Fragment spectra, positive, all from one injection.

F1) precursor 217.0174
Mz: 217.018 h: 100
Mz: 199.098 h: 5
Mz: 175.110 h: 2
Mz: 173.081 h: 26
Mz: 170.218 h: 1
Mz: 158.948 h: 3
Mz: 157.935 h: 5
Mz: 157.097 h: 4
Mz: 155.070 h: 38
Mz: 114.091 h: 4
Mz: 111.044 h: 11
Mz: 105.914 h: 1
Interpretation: Small ions: 111.044 C6H7O2+. tR 68.0 min.

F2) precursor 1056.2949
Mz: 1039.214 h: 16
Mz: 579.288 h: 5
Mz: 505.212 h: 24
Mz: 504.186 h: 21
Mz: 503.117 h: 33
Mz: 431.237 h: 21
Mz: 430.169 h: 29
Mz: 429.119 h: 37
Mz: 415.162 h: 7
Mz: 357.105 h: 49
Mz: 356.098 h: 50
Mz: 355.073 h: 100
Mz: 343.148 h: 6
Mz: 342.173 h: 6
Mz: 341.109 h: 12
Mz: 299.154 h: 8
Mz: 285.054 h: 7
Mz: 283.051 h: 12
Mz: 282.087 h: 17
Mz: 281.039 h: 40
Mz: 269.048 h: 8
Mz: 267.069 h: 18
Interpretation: Reads as siloxane background ion. A better scan would help confirm this. (p = 0.93). tR 68.3 min.

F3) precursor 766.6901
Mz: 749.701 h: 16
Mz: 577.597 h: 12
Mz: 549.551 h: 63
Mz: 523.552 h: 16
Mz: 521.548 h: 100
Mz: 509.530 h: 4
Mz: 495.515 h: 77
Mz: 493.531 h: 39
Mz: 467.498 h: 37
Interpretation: The ion is C47H92NO6+. A better scan would help confirm this. tR 68.6 min.

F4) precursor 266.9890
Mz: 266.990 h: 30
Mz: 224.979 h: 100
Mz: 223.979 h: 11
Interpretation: Reads as inorganic or metal-containing ion. (p = 0.80). tR 68.7 min.

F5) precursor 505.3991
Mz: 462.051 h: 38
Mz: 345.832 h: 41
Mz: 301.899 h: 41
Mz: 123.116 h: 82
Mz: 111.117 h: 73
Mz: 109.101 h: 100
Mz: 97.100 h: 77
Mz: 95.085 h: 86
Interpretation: Ion formula probably C30H53N2O4+. A better scan would help confirm this. (p = 0.69). tR 68.8 min.
Peak formulas, by exact mass: 123.116 = C9H15+; 111.117 = C8H15+; 109.101 = C8H13+; 97.100 = C7H13+; 95.085 = C7H11+

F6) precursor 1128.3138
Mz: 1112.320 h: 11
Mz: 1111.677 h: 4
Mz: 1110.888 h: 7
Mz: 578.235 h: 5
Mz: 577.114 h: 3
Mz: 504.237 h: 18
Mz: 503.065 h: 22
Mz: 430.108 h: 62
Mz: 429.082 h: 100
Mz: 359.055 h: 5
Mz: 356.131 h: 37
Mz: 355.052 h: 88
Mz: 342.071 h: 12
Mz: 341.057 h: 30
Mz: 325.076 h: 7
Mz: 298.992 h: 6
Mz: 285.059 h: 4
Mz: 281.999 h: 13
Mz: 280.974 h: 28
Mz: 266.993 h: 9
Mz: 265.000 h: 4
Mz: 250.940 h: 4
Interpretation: Reads as siloxane background ion. A better scan would help confirm this. (p = 0.93). tR 68.9 min.

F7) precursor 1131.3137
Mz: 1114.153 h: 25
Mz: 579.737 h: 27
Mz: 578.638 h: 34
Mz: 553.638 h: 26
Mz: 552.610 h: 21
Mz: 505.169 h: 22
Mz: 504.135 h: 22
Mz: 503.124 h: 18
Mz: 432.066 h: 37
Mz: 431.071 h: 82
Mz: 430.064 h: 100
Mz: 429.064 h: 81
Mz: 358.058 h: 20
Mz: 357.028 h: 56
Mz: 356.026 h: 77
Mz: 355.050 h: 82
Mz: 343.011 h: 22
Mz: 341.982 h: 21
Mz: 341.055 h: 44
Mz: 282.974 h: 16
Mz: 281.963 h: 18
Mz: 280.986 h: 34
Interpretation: Ion formula probably C50H60NaO28+. (p = 0.53). tR 69.0 min.
Peak formulas, by exact mass: 504.135 = C35H20O4+•; 432.066 = C18H17NaO11+•; 429.064 = C15H18NaO13+; 343.011 = C7H12NaO14+; 341.982 = C10H7NaO12+•; 341.055 = C7H17O15+

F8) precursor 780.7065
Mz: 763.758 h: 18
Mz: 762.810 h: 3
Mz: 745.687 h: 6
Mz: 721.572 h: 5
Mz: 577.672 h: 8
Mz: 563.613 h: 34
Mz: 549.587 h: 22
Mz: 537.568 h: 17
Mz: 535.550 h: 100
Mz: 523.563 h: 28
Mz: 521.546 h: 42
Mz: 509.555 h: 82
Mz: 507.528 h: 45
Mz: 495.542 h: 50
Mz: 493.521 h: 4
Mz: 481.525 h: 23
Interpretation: The ion is C48H94NO6+. A better scan would help confirm this. tR 69.1 min.

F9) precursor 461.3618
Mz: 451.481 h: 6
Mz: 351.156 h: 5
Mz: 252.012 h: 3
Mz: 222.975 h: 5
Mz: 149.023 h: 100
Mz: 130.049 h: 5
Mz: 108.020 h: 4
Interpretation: Ion formula probably C29H49O4+. (p = 0.61). tR 69.1 min.
Peak formulas, by exact mass: 149.023 = C8H5O3+
Ranked candidates for C29H48O4 [M+H]+: 1-O-decyl 2-O-undecyl benzene-1,2-dicarboxylate, CCCCCCCCCCCOC(=O)c1ccccc1C(=O)OCCCCCCCCCC 17%; 1-O-decyl 2-O-(9-methyldecyl) benzene-1,2-dicarboxylate, CCCCCCCCCCOC(=O)c1ccccc1C(=O)OCCCCCCCCC(C)C 5%; 1-O-hexadecyl 2-O-(3-methylbutyl) benzene-1,2-dicarboxylate, CCCCCCCCCCCCCCCCOC(=O)c1ccccc1C(=O)OCCC(C)C 4%; 2-O-(8-methylnonyl) 1-O-undecyl benzene-1,2-dicarboxylate, CCCCCCCCCCCOC(=O)c1ccccc1C(=O)OCCCCCCCC(C)C 3%; 2-O-hexan-3-yl 1-O-pentadecyl benzene-1,2-dicarboxylate, CCCCCCCCCCCCCCCOC(=O)c1ccccc1C(=O)OC(CC)CCC 3%; other 68%

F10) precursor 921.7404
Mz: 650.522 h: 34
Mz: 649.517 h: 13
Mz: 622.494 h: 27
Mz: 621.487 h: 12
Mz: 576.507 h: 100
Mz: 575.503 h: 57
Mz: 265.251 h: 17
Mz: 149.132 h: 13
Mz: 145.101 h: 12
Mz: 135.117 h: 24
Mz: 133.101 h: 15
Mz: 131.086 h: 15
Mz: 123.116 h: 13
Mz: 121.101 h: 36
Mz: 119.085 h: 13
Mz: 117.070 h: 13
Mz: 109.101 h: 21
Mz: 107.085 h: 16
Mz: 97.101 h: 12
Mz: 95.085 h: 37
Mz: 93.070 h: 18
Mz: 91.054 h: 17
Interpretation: Small ions: 149.132 C11H17+, 145.101 C11H13+, 135.117 C10H15+, 133.101 C10H13+, 131.086 C10H11+, 123.116 C9H15+, 121.101 C9H13+, 119.085 C9H11+, 117.070 C9H9+, 109.101 C8H13+, 107.085 C8H11+, 97.101 C7H13+, 95.085 C7H11+, 93.070 C7H9+, 91.054 C7H7+. Commonly read as 91.054 (benzyl or tropylium), though other structures fit. tR 69.3 min.

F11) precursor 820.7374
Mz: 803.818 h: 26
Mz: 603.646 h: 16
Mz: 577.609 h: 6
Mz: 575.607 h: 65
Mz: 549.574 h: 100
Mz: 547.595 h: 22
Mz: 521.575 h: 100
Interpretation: The ion is C51H98NO6+. A better scan would help confirm this. tR 69.6 min.

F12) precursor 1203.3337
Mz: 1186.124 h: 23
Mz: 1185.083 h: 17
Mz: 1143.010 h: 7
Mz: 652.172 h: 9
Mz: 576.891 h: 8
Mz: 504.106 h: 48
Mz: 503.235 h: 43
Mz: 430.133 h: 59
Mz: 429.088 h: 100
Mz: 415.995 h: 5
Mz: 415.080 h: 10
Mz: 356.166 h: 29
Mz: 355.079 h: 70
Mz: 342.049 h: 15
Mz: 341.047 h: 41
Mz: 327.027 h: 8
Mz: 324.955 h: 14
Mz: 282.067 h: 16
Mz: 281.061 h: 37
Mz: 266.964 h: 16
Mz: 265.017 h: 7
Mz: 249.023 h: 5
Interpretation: Reads as siloxane background ion. A better scan would help confirm this. (p = 0.93). tR 69.6 min.

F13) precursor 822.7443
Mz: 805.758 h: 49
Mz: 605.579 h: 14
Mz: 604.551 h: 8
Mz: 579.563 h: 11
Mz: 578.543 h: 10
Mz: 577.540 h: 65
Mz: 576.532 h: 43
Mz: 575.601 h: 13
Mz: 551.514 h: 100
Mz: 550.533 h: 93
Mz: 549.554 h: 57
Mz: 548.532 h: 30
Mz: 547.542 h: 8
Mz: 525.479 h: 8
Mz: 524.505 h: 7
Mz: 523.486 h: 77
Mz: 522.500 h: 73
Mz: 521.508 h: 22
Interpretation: Ion formula probably C51H98NO6+. The selected precursor is its M+2 isotope peak. tR 69.6 min.

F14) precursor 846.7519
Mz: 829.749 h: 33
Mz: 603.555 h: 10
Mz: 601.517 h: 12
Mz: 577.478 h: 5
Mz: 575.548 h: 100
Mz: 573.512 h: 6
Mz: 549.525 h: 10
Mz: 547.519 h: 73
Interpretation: Ion formula probably C53H100NO6+. tR 69.7 min.

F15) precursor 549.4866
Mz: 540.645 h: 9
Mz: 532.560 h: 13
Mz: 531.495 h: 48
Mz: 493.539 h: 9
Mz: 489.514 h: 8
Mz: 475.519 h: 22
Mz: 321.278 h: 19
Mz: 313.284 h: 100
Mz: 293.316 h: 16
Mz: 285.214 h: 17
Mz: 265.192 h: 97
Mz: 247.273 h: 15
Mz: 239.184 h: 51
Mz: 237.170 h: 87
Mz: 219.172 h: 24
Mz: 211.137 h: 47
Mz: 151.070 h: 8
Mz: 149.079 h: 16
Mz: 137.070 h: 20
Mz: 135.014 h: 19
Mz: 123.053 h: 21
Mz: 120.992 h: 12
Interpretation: The ion is C35H65O4+. A better scan would help confirm this. tR 69.7 min.

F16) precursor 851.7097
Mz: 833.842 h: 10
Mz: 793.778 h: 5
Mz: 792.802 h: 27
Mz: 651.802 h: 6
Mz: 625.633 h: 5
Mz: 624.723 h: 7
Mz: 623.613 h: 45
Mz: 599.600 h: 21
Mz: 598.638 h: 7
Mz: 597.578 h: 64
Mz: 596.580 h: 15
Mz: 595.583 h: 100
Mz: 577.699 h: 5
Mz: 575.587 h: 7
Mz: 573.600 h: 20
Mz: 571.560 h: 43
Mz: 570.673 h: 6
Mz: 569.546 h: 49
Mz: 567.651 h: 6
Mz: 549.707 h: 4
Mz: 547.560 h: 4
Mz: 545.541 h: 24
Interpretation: Ion formula probably C53H96NaO6+. A better scan would help confirm this. tR 70.0 min.

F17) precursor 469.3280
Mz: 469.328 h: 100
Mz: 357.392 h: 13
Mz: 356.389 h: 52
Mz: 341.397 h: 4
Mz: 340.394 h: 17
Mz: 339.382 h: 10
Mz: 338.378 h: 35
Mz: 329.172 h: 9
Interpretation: Ion formula probably C28H46NaO4+. This ion alone may not settle the call. Much of the strong signal is not assigned to this ion. tR 70.0 min.

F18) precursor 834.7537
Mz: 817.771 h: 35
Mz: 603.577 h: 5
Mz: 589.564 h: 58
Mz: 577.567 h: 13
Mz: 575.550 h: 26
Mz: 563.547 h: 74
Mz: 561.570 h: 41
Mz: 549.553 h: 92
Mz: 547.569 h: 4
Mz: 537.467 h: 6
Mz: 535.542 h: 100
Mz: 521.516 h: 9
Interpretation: The ion is C52H100NO6+. A better scan would help confirm this. tR 70.0 min.

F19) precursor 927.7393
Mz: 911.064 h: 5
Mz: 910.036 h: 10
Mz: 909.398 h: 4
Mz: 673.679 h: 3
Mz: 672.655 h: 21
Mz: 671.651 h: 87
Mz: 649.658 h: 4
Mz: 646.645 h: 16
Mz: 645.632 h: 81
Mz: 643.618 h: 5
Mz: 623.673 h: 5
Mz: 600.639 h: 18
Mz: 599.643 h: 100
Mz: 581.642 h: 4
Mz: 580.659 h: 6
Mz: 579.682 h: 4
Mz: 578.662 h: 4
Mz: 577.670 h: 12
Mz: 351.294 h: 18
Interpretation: The ion is C59H100NaO6+. A better scan would help confirm this. tR 70.2 min.

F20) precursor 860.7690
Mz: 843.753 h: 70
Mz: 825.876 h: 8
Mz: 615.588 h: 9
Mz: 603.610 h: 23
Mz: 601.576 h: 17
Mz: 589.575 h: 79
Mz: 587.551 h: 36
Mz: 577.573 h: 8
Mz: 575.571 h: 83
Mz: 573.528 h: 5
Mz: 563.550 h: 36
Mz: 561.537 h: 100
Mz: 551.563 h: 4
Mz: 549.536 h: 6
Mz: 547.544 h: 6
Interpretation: Ion formula probably C54H102NO6+. tR 70.2 min.

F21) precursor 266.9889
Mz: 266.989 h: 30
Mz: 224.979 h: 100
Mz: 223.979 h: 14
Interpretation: Reads as inorganic or metal-containing ion. (p = 0.80). tR 70.3 min.

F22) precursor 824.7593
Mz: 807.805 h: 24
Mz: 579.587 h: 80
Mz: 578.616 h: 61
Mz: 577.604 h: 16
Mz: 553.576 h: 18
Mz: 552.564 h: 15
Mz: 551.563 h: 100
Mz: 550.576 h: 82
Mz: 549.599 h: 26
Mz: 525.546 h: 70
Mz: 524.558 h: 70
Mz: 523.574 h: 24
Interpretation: Ion formula probably C51H100NO6+. The selected precursor is its M+2 isotope peak. tR 70.4 min.

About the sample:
Species: Homo sapiens
Instrument: LTQ Orbitrap Velos
Run details: treatment: MERS-CoV delta35 mutant infection; time: 0 hours; method: lipidomics, positive mode; material: Calu-3 2B4 cells
Data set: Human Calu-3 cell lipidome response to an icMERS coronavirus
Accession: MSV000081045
